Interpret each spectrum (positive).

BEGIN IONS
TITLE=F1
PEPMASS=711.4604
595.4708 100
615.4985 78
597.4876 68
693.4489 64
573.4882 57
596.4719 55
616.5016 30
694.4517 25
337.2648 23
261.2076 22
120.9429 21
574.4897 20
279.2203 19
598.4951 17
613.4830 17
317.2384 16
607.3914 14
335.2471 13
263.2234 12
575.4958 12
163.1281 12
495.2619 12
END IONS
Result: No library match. No confident formula. Mass differences fit H2O to 693.4489, H3PO4 to 613.4830. Eluted at 443 s.

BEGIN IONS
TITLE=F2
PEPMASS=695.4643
599.5023 100 C37H68NaO4+ loss of HO4P
597.4863 84 C37H66NaO4+ loss of H3PO4
575.5018 48 C35H68NaO4+
695.4643 43 precursor
600.5065 42
601.5193 28
598.4897 28
576.5067 24
120.9418 14
261.2101 12
543.4723 12 C34H64NaO3+
577.5086 10
263.2247 9
317.2358 9
525.4590 9
95.0603 8
149.1117 7
337.2685 7
123.0938 7
109.0753 6
154.9901 6 C6H4O3P+
433.2240 6
END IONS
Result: Probably PA 34:2, C37H69O8P, as [M+Na]+. A better scan would help confirm this. Estimated probability 0.85. Eluted at 445 s.

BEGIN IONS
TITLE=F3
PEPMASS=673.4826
575.5026 100 C37H67O4+ loss of H3PO4
573.4869 50 C37H65O4+ loss of H5O4P
576.5045 45
261.2084 26
313.2627 20
239.2224 16
574.4890 15
154.9891 13 C6H4O3P+
263.2231 12 C14H31O4+
577.5040 9
81.0425 9
109.0758 9
123.0942 8
317.2375 8
243.1964 7 C14H27O3+
95.0600 7
671.4976 6
262.2091 6
318.2377 5
161.1135 5
240.2257 5
264.2261 5
END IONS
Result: Likely formula C37H69O8P ([M+H]+, ion C37H70O8P+). Class: Glycerophospholipids. Estimated probability 0.81. Eluted at 445 s.

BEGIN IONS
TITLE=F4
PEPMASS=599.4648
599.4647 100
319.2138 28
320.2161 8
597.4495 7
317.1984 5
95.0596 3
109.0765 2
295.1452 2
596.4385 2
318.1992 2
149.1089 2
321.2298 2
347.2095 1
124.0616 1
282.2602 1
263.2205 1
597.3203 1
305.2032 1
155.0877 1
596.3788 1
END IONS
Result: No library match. No confident formula. By mass alone: 109.0765 C6H9N2+, 95.0596 C5H7N2+. Eluted at 446 s.

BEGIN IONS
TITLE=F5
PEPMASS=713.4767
615.4961 100 C37H68NaO5+ loss of H3PO4
595.4702 98 C32H68O7P+
573.4891 55
693.4467 45
597.4868 32
616.5059 31
596.4691 28
575.5020 28 C35H68NaO4+
261.2063 26 C14H29O4+
337.2641 26
279.2205 25
461.2008 24
598.4854 20
95.0591 18
574.4953 17
263.2243 16
599.5007 15
277.2027 14
601.5189 13
694.4523 13
353.2587 13
613.4765 12
END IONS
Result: Tentative composition C37H71NaO9P+. This ion alone may not settle the call. Estimated probability 0.62. Eluted at 447 s.

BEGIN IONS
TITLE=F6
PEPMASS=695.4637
599.5017 100 C37H68NaO4+ loss of HO4P
597.4851 83 C37H66NaO4+ loss of H3PO4
575.5026 58 C35H68NaO4+
695.4642 40 precursor
598.4880 37
600.5050 32
120.9420 31
576.5088 30
601.5153 29
263.2221 15 C14H31O4+
109.0771 13
95.0595 12
543.4670 11
81.0419 10
123.0936 9
337.2651 9
121.0778 8
149.1094 7
265.2395 7
261.2085 7
439.2157 7
577.5106 7
END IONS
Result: Probably PA 34:2, C37H69O8P, as [M+Na]+. Estimated probability 0.87. Eluted at 448 s.

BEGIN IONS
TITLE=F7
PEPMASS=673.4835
575.5012 100 C37H67O4+ loss of H3PO4
576.5030 44
573.4855 38 C37H65O4+ loss of H5O4P
671.4884 23
317.2378 17
313.2631 16
239.2211 15
154.9894 15 C6H4O3P+
391.2362 15
574.4915 13
577.5058 12
261.2072 12 C14H29O4+
123.0932 10
263.2261 9
337.2664 9
81.0408 8
163.1264 8
95.0593 8
245.2106 6 C14H29O3+
147.0940 6
93.0412 5
392.2372 5
END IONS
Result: Likely formula C37H69O8P ([M+H]+, ion C37H70O8P+). Class: Glycerophospholipids. Estimated probability 0.81. Eluted at 448 s.

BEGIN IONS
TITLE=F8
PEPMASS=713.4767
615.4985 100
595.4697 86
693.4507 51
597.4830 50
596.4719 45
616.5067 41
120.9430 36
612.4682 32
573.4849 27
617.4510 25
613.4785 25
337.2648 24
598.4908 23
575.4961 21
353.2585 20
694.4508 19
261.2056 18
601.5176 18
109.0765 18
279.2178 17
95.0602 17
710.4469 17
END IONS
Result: Tentative composition C37H71NaO9P+. This ion alone may not settle the call. Eluted at 448 s.

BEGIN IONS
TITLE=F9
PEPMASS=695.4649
599.5009 100 C37H68NaO4+ loss of HO4P
597.4830 99 C37H66NaO4+ loss of H3PO4
575.4996 67 C35H68NaO4+
598.4886 51
600.5052 45
695.4672 43 precursor
576.5059 35
601.5154 35
120.9426 19
337.2639 18
263.2231 16 C14H31O4+
109.0768 14
595.4726 11
95.0581 10
265.2365 10
577.5103 9
259.1924 8
261.2055 7 C14H29O4+
81.0425 7
602.5172 7
175.1281 7
97.0407 7
END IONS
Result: Probably PA 34:2, C37H69O8P, as [M+Na]+. A better scan would help confirm this. Estimated probability 0.85. Eluted at 449 s.

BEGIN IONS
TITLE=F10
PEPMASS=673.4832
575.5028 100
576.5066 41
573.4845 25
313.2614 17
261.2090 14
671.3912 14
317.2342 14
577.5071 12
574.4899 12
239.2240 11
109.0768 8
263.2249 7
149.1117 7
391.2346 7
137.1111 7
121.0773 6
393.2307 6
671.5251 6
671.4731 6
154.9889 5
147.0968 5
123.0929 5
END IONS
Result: Likely formula C37H69O8P ([M+H]+, ion C37H70O8P+). Eluted at 450 s.

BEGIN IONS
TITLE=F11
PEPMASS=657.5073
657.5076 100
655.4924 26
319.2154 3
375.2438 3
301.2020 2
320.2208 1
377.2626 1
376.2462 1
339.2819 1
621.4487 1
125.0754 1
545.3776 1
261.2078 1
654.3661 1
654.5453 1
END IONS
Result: Tentative composition C39H70NaO6+. The call may need more than this one scan. Eluted at 451 s.

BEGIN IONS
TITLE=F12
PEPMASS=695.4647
597.4852 100 C37H66NaO4+ loss of H3PO4
599.5005 74 C37H68NaO4+ loss of HO4P
575.5011 70 C35H68NaO4+
598.4889 44
695.4653 39 precursor
576.5082 38
601.5175 35
600.5080 19
337.2644 19
263.2234 18
595.4721 16
147.0942 12
154.9884 11 C6H4O3P+
81.0422 11
259.1933 11
120.9430 10
577.5090 10
613.4785 8 C37H66NaO5+ loss of H3O3P
175.1304 8
95.0589 8
109.0751 8
439.2197 7 C21H37NaO6P+
END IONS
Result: Probably PA 34:2, C37H69O8P, as [M+Na]+. A better scan would help confirm this. Estimated probability 0.81. Eluted at 451 s.

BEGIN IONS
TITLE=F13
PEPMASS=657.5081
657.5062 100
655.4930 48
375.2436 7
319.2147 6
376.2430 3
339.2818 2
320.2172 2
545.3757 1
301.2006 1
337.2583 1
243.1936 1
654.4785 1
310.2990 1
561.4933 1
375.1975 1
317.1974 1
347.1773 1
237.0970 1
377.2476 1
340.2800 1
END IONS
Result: Tentative composition C39H70NaO6+. The call may need more than this one scan. Eluted at 452 s.

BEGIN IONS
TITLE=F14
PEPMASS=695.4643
597.4846 100 C37H66NaO4+ loss of H3PO4
575.5027 71 C35H68NaO4+
599.5016 64 C37H68NaO4+ loss of HO4P
598.4900 44
695.4636 38 precursor
601.5172 31
576.5068 29
595.4704 25
613.4803 20 C37H66NaO5+ loss of H3O3P
337.2656 20
600.5070 18
120.9427 18
263.2241 15
259.1909 13 C14H27O4+
596.4766 11
135.0949 10
95.0592 9
577.5132 9
239.2219 9
133.0794 9
277.2017 9 C14H29O5+
614.4841 8
END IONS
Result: Probably PA 34:2, C37H69O8P, as [M+Na]+. A better scan would help confirm this. Estimated probability 0.81. Eluted at 453 s.

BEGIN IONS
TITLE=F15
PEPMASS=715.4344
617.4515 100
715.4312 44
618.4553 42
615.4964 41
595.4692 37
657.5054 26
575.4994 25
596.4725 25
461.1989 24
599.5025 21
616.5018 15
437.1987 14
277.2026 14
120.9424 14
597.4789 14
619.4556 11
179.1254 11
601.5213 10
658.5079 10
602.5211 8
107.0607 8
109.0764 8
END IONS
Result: Tentative composition C39H65NaO8P+. Much of the strong signal is not assigned to this ion. Eluted at 453 s.

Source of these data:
Sample origin: Cantharellus californicus
MS platform: impact HD
Setting: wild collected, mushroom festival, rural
Material: mushroom fruiting body tissue
Extract: methanol
Data set: Mount Pisgah Mushrooms 2019 Samples
Keywords: Mushrooms, Mount Pisgah
MassIVE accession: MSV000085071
